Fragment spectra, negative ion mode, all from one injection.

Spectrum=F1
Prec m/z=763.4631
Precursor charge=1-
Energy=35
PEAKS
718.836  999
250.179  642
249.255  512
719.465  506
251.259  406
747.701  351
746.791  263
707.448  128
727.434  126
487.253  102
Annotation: Tentative composition C42H67O12-. Much of the strong signal is not assigned to this ion. Observed at 6300 s.

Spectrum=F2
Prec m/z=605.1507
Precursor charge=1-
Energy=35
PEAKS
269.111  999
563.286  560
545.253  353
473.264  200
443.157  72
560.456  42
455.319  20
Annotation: Tentative composition C28H29O15-. A better scan would help confirm this. Much of the strong signal is not assigned to this ion. Observed at 6307 s.

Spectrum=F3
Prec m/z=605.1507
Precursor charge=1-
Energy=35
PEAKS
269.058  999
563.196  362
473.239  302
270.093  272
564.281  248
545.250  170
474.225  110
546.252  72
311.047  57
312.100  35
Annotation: Tentative composition C28H29O15-. A better scan would help confirm this. Observed at 6308 s.

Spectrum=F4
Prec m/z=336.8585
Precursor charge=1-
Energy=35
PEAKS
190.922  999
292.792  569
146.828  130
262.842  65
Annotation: Reads as inorganic or metal-containing ion. A better scan would help confirm this. Confidence 0.78. Observed at 6309 s.

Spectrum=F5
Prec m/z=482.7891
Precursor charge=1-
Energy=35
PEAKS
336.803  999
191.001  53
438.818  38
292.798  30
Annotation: Reads as inorganic or metal-containing ion. Confidence 0.65. Observed at 6310 s.

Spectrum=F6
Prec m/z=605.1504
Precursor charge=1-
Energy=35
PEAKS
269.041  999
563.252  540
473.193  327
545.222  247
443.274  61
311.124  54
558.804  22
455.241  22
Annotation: Tentative composition C28H29O15-. A better scan would help confirm this. Much of the strong signal is not assigned to this ion. Observed at 6313 s.

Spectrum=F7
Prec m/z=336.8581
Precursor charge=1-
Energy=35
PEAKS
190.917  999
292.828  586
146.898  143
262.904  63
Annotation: Reads as inorganic or metal-containing ion. A better scan would help confirm this. Confidence 0.78. Observed at 6314 s.

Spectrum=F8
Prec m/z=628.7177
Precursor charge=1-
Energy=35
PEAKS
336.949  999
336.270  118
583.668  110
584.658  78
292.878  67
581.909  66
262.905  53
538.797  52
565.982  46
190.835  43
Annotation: Reads as inorganic or metal-containing ion. Confidence 0.65. Observed at 6314 s.

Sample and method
Listed for the study as a whole: Petroselinum crispum, blank sample
Mass spectrometer: LTQ-FT (Thermo Fisher Scientific)
This injection: treatment: cultivation shelf grown, 15N labeled; organism: Petroselinum crispum; tissue: shoot
Data set: LC-MS analysis of parsley
Accession: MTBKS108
